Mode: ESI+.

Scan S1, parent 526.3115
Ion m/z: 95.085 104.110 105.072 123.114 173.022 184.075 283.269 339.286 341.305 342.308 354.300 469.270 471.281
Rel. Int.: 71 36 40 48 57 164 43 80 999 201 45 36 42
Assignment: A weak lead: LPS 18:0, C24H48NO9P, [M+H]+. (p = 0.58). Retention 6.8 min.
Fragment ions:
- 95.085 C7H11+
- 105.072 C8H9+
- 173.022 C3H10O6P+
- 184.075 C5H15NO4P+
- 341.305 C21H41O3+ (C3H8NO6P lost)
- 354.300 C21H40NO3+ (C3H9O6P lost)

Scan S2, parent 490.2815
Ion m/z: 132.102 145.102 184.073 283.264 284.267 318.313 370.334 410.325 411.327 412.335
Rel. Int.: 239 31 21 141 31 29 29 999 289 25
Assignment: Ion C22H45NNaO7S+, likely [M+Na]+ of C22H45NO7S; structure open. (p = 0.83). Retention 6.9 min.
Ranked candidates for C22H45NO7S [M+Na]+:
- CCCCCCCCCCCCCCCC(=O)OCCN(CCO)CCOS(=O)(=O)O (in silico), p=0.20
- other, p=0.80
Fragment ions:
- 132.102 C6H14NO2+
- 283.264 C18H35O2+
- 410.325 C22H45NNaO4+ (SO3 lost)

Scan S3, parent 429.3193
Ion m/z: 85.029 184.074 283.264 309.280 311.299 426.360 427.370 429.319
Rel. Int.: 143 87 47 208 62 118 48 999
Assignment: Neutral losses: C6H10O4 to 283.264. Small ions: 85.029 C4H5O2+. Retention 7.3 min.

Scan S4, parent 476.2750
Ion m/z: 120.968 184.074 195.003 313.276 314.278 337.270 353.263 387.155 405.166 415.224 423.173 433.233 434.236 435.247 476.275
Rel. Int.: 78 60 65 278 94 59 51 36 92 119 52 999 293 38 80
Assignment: A weak lead: LPE 16:0, C21H44NO7P, [M+Na]+. (p = 0.60). Retention 6.4 min.
Fragment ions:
- 195.003 C3H9NaO6P+
- 313.276 C19H37O3+ (C2H7NNaO4P lost)
- 415.224 C19H37NaO6P+ (C2H7NO lost)
- 433.233 C19H39NaO7P+ (C2H5N lost)
- 476.275 precursor

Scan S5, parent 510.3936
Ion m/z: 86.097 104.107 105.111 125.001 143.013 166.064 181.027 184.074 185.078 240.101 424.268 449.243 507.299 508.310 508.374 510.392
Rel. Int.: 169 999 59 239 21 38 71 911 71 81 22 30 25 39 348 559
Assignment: Ion C26H57NO6P+, likely [M+H]+ of C26H56NO6P; structure open. Class: Glycerophospholipids. (p = 0.98). Retention 7.3 min.
Fragment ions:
- 86.097 C5H12N+
- 104.107 C5H14NO+
- 125.001 C2H6O4P+
- 181.027 C5H10O5P+
- 184.074 C5H15NO4P+
- 240.101 C8H19NO5P+
- 510.392 precursor

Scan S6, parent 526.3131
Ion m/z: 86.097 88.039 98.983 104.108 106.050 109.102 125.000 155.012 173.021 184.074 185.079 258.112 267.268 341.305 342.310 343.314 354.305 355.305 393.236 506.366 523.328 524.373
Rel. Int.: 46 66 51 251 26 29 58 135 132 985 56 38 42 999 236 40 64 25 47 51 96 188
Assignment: A weak lead: LPS 18:0, C24H48NO9P, [M+H]+. (p = 0.58). Retention 7.2 min.
Fragment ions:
- 86.097 C5H12N+
- 88.039 C3H6NO2+
- 98.983 H4O4P+
- 104.108 C5H14NO+
- 125.000 C2H6O4P+
- 155.012 C3H8O5P+
- 173.021 C3H10O6P+
- 184.074 C5H15NO4P+
- 267.268 C18H35O+
- 341.305 C21H41O3+ (C3H8NO6P lost)

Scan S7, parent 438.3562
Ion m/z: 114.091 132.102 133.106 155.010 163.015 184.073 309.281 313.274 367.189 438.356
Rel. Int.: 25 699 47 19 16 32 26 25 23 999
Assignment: Ion C24H49NNaO4+, likely [M+Na]+ of C24H49NO4; structure open. (p = 0.79). Retention 7.3 min.
Ranked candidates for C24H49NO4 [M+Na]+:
- CCCCCCCCCCCCCCCCCC(=O)OCCN(CCO)CCO, p=0.46
- other, p=0.54
Fragment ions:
- 132.102 C6H14NO2+
- 438.356 precursor

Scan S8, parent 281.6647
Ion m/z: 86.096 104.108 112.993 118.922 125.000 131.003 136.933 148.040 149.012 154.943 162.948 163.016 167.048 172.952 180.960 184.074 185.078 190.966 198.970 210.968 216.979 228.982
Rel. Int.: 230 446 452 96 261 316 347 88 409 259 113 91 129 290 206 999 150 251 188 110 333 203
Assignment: Not annotated. Retention 7.1 min.

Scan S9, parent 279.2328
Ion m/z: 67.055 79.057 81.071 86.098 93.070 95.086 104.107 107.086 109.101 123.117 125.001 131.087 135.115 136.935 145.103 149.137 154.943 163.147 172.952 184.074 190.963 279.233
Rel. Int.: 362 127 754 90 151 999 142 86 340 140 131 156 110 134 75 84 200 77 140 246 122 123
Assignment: Likely the lipid FA 18:3 (C18H30O2, [M+H]+). (p = 0.76). Retention 6.5 min.
Fragment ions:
- 67.055 C5H7+
- 81.071 C6H9+ (C12H22O2 lost)
- 93.070 C7H9+ (C11H22O2 lost)
- 95.086 C7H11+ (C11H20O2 lost)
- 107.086 C8H11+ (C10H20O2 lost)
- 109.101 C8H13+ (C10H18O2 lost)
- 123.117 C9H15+ (C9H16O2 lost)
- 131.087 C10H11+ (C8H20O2 lost)
- 145.103 C11H13+ (C7H18O2 lost)
- 279.233 precursor

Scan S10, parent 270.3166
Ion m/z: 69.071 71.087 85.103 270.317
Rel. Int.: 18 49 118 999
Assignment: Composition C18H40N+; not identified further. This scan alone may not settle the call. Retention 7.3 min.

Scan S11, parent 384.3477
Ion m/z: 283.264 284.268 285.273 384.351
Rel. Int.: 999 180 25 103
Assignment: Best ion formula, uncertain: C23H46NO3+. (p = 0.85). Retention 7.1 min.
Fragment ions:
- 283.264 C18H35O2+ (C5H11NO lost)
- 384.351 precursor

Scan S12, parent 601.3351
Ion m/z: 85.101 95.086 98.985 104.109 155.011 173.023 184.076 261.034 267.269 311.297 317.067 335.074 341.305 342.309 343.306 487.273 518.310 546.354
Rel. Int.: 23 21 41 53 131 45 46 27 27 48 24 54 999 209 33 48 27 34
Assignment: Likely the lipid LPI 18:0 (C27H53O12P, [M+H]+). (p = 0.76). Retention 7.0 min.
Fragment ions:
- 98.985 H4O4P+
- 155.011 C3H8O5P+
- 311.297 C20H39O2+
- 335.074 C9H20O11P+
- 341.305 C21H41O3+

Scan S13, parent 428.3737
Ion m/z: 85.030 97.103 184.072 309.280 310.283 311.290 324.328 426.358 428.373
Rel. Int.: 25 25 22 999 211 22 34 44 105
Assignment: Tentatively CCCCCCCCC=CCCCCCCCC(=O)OCC[N+](C)(CCO)CCO or a related isomer (C25H50NO4, [M]+). (p = 0.58). Retention 7.1 min.
Ranked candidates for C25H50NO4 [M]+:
- CCCCCCCCC=CCCCCCCCC(=O)OCC[N+](C)(CCO)CCO, p=0.58
- other, p=0.42
Fragment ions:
- 309.280 C20H37O2+ (C5H13NO2 lost)
- 428.373 precursor

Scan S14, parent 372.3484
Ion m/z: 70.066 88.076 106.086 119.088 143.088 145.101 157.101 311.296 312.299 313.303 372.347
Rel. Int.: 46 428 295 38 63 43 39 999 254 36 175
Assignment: Tentatively N,N-bis(2-hydroxyethyl)octadecanamide, CCCCCCCCCCCCCCCCCC(=O)N(CCO)CCO or a related isomer (C22H45NO3, [M+H]+). Class: Fatty Acyls. (p = 0.51). Retention 7.3 min.
Ranked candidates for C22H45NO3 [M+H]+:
- N,N-bis(2-hydroxyethyl)octadecanamide, CCCCCCCCCCCCCCCCCC(=O)N(CCO)CCO, p=0.35
- 2-(2-hydroxyethylamino)ethyl octadecanoate, CCCCCCCCCCCCCCCCCC(=O)OCCNCCO, p=0.04
- other, p=0.61
Fragment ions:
- 70.066 C4H8N+
- 88.076 C4H10NO+
- 106.086 C4H12NO2+
- 145.101 C11H13+
- 311.296 C20H39O2+ (C2H7NO lost)
- 372.347 precursor

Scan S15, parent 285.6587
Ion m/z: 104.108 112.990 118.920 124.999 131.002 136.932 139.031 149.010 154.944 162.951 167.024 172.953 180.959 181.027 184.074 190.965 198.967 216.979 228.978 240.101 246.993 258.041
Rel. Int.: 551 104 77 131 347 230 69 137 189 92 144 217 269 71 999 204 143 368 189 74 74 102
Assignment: Reads as inorganic or metal-containing ion. This scan alone may not settle the call. (p = 0.71). Retention 6.5 min.

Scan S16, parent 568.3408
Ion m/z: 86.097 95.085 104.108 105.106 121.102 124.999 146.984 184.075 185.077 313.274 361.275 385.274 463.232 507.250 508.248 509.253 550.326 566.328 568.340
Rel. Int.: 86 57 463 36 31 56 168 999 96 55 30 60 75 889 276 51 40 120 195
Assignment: Likely the lipid LPC 22:6 (C30H50NO7P, [M+H]+). (p = 0.84). Retention 6.3 min.
Fragment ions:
- 86.097 C5H12N+
- 95.085 C7H11+
- 104.108 C5H14NO+
- 146.984 C4H4O4P+
- 184.075 C5H15NO4P+
- 313.274 C19H37O3+
- 568.340 precursor

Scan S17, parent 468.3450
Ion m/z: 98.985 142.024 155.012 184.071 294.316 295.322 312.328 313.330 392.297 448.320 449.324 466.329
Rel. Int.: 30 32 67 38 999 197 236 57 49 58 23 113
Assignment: Likely the lipid LPE O-18:0 (C23H50NO6P, [M+H]+). (p = 0.89). Retention 7.2 min.
Fragment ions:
- 155.012 C3H8O5P+
- 294.316 C20H40N+ (C3H11O6P lost)
- 312.328 C20H42NO+ (C3H9O5P lost)
- 392.297 C20H43NO4P+ (C3H8O2 lost)

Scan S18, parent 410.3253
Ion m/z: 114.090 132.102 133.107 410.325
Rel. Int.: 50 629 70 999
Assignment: Ion C22H45NNaO4+, likely [M+Na]+ of C22H45NO4; structure open. (p = 0.73). Retention 6.7 min.
Ranked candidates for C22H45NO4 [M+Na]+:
- 2-[bis(2-hydroxyethyl)amino]ethyl hexadecanoate, CCCCCCCCCCCCCCCC(=O)OCCN(CCO)CCO, p=0.46
- other, p=0.54
Fragment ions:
- 132.102 C6H14NO2+
- 410.325 precursor

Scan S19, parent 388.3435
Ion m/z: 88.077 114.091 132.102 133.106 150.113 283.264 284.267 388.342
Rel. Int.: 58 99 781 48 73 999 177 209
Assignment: Likely 2-[bis(2-hydroxyethyl)amino]ethyl hexadecanoate, CCCCCCCCCCCCCCCC(=O)OCCN(CCO)CCO or a close isomer (C22H45NO4, [M+H]+). Class: Fatty Acyls. (p = 0.71). Retention 6.7 min.
Ranked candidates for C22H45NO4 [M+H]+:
- 2-[bis(2-hydroxyethyl)amino]ethyl hexadecanoate, CCCCCCCCCCCCCCCC(=O)OCCN(CCO)CCO, p=0.71
- other, p=0.29
Fragment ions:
- 88.077 C4H10NO+
- 114.091 C6H12NO+
- 132.102 C6H14NO2+
- 150.113 C6H16NO3+
- 283.264 C18H35O2+ (C4H11NO2 lost)
- 388.342 precursor

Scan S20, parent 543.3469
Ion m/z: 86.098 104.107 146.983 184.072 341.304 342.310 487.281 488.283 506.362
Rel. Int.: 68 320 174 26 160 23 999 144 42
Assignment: Small ions: 104.107 C5H14NO+, 86.098 C5H12N+. Often a marker: 104.107 (choline); isomers are possible. Retention 7.1 min.

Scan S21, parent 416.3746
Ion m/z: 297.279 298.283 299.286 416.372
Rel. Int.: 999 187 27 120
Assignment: Best ion formula, uncertain: C24H50NO4+. (p = 0.75). Retention 7.0 min.
Ranked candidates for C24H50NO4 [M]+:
- CCCCCCCCCCCCCCCCC(=O)OCC[N+](C)(CCO)CCO (in silico), p=0.11
- other, p=0.89
Fragment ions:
- 297.279 C19H37O2+ (C5H13NO2 lost)
- 416.372 precursor

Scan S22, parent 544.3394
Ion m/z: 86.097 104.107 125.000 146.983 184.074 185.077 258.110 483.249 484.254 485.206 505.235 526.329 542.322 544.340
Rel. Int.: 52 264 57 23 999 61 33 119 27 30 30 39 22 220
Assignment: Likely the lipid LPC 20:4 (C28H50NO7P, [M+H]+). (p = 0.73). Retention 6.2 min.
Fragment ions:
- 86.097 C5H12N+
- 104.107 C5H14NO+
- 125.000 C2H6O4P+
- 184.074 C5H15NO4P+
- 544.340 precursor

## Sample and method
Organism or sample type: Mus musculus
MS platform: impact
Study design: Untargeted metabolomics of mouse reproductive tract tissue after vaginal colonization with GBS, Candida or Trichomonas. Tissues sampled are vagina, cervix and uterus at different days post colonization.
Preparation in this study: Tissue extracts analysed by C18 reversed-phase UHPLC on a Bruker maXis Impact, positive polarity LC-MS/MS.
Method: C18 RP-UHPLC positive maXis Impact
Treatment: Trichomonas colonization
Material: uterus
